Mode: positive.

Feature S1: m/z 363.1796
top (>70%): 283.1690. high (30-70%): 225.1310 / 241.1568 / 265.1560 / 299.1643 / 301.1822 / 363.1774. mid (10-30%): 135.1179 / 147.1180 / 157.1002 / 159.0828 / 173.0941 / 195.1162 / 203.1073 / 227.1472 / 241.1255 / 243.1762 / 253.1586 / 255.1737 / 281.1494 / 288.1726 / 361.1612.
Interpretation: C20H27O6+; most likely C20H26O6 as [M+H]+. No structure assigned. RT 3.9 min.

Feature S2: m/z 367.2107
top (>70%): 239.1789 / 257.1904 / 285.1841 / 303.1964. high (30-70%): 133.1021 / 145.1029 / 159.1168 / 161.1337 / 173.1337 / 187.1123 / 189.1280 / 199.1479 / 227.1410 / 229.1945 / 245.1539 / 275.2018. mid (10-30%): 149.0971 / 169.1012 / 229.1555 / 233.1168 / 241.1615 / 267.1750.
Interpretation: C20H31O6+; most likely C20H30O6 as [M+H]+. No structure assigned. RT 3.9 min.
Fragment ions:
m/z 133.1021 C10H13+
m/z 145.1029 C11H13+
m/z 149.0971 C10H13O+
m/z 159.1168 C12H15+
m/z 161.1337 C12H17+
m/z 169.1012 C13H13+
m/z 173.1337 C13H17+
m/z 187.1123 C13H15O+
m/z 189.1280 C13H17O+
m/z 199.1479 C15H19+
m/z 241.1615 C17H21O+
m/z 245.1539 C16H21O2+
m/z 257.1904 C18H25O+
m/z 267.1750 C19H23O+
m/z 275.2018 C18H27O2+ (loss of C2H4O4)
m/z 303.1964 C19H27O3+ (loss of CH2O2 + H2O)

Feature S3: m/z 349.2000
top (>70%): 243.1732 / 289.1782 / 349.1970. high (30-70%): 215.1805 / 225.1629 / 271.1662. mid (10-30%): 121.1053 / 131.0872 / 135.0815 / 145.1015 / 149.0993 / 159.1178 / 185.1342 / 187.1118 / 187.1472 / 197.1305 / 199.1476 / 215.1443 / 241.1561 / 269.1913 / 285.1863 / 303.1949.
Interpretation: Mass differences fit CH2O2 + H2O to 285.1863. Fragments with one fitting formula: 159.1178 C12H15+, 145.1015 C11H13+, 131.0872 C10H11+. Formula: undetermined. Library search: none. RT 3.9 min.

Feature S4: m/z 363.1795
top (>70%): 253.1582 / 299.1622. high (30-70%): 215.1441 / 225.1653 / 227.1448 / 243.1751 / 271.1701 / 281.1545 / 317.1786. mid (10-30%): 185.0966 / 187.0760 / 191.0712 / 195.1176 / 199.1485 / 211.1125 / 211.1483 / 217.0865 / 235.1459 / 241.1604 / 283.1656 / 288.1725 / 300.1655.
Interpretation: C20H27O6+; most likely C20H26O6 as [M+H]+. No structure assigned. RT 3.9 min.
Chance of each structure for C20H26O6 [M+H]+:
Gibberellin A19, C=C1CC23CC1(O)CCC2C1(C=O)CCCC(C)(C(=O)O)C1C3C(=O)O, p=0.16
Gibberellin A36, C=C1CC23CC1CCC2C1(C=O)CCC(O)C(C)(C(=O)O)C1C3C(=O)O, p=0.04
Gibberellin Ga115, C=C1CC23CC1C(O)CC2C1(C=O)CCCC(C)(C(=O)O)C1C3C(=O)O, p=0.04
other, p=0.76
Fragment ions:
m/z 185.0966 C13H13O+
m/z 187.0760 C12H11O2+
m/z 191.0712 C11H11O3+
m/z 195.1176 C15H15+
m/z 199.1485 C15H19+
m/z 211.1125 C15H15O+
m/z 211.1483 C16H19+
m/z 215.1441 C15H19O+
m/z 217.0865 C13H13O3+
m/z 225.1653 C17H21+
m/z 227.1448 C16H19O+
m/z 241.1604 C17H21O+
m/z 243.1751 C17H23O+
m/z 271.1701 C18H23O2+ (loss of C2H4O4)
m/z 281.1545 C19H21O2+ (loss of CH6O4)
m/z 288.1725 C18H24O3+•
m/z 317.1786 C19H25O4+ (loss of CH2O2)

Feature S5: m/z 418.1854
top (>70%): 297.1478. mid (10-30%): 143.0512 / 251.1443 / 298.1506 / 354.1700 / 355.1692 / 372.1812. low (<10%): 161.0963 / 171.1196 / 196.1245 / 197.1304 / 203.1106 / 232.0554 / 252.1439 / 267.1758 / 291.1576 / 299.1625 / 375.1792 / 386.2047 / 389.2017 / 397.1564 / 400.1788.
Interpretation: Best ion formula, uncertain: C22H28NO7+. This scan alone may not settle the call. RT 3.9 min.

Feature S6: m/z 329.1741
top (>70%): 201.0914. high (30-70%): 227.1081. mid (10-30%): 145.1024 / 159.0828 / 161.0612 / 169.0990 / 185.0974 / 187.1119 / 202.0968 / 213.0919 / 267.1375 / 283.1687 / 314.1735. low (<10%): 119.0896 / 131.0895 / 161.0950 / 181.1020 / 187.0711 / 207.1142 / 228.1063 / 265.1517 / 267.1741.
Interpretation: C20H25O4+; most likely C20H24O4 as [M+H]+. No structure assigned. RT 4.0 min.
Fragment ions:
m/z 145.1024 C11H13+
m/z 161.0612 C10H9O2+
m/z 181.1020 C14H13+
m/z 185.0974 C13H13O+
m/z 187.1119 C13H15O+
m/z 201.0914 C13H13O2+
m/z 213.0919 C14H13O2+
m/z 227.1081 C15H15O2+
m/z 267.1741 C19H23O+ (loss of CH2O3)

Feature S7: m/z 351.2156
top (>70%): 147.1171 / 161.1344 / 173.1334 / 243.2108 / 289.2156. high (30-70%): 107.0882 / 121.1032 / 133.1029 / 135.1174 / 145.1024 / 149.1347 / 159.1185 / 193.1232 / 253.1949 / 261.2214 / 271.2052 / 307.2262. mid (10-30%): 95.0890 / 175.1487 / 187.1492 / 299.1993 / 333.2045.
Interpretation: C20H31O5+; most likely C20H30O5 as [M+H]+. No structure assigned. RT 4.1 min.
Fragment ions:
m/z 133.1029 C10H13+
m/z 135.1174 C10H15+
m/z 145.1024 C11H13+
m/z 147.1171 C11H15+
m/z 159.1185 C12H15+
m/z 161.1344 C12H17+
m/z 173.1334 C13H17+
m/z 175.1487 C13H19+
m/z 187.1492 C14H19+
m/z 193.1232 C12H17O2+
m/z 243.2108 C18H27+
m/z 253.1949 C19H25+ (loss of CH6O5)
m/z 261.2214 C18H29O+ (loss of C2H2O4)

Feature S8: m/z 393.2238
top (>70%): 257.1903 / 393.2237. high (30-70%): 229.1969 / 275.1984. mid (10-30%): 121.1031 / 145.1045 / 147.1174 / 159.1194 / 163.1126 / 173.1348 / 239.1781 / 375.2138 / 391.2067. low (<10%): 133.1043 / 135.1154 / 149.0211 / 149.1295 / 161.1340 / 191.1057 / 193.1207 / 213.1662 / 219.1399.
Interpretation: C20H34NaO6+; most likely C20H34O6 as [M+Na]+. No structure assigned. RT 4.1 min.
Chance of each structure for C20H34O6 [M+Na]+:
grayanotoxin III, CC1(O)CC23CC(O)C4(O)C(CC(O)C4(C)C)C(C)(O)C2CCC1C3O, p=0.18
CC1(O)CC23CC1CCC2C(C)(O)C1CC(O)C(C)(C)C1(O)C(O)C3O, p=0.04
CC1(O)C2CCC3(O)CC2(CC(O)C2(O)C1CC(O)C2(C)C)CC3(C)O, p=0.04
CC1CCC2C(C)(CO)C(O)CCC2(C)C12CCC(CO)(CC(=O)O)O2, p=0.03
other, p=0.71
Fragment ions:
m/z 147.1174 C11H15+
m/z 149.0211 C6H6NaO3+
m/z 161.1340 C12H17+
m/z 163.1126 C11H15O+
m/z 191.1057 C10H16NaO2+
m/z 193.1207 C10H18NaO2+
m/z 213.1662 C16H21+
m/z 219.1399 C14H19O2+
m/z 229.1969 C17H25+
m/z 275.1984 C16H28NaO2+
m/z 375.2138 C20H32NaO5+ (loss of H2O)
m/z 393.2237 C20H34NaO6+ (precursor)

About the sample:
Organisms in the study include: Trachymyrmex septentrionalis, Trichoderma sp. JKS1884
Instrument: maXis
Study design: Fungus gardens of the fungus-growing ant Trachymyrmex septentrionalis were treated with Trichoderma sp. JKS1884 or PBS control or left untreated (dry), with or without ants. Fungus garden and ant extracts were sampled at day 0, 2 and 4 to follow metabolite changes during colonization.
Material: fungus garden
Time: day 4
Extract: dichloromethane:methanol 2:1
Treatment: untreated (dry)
Project: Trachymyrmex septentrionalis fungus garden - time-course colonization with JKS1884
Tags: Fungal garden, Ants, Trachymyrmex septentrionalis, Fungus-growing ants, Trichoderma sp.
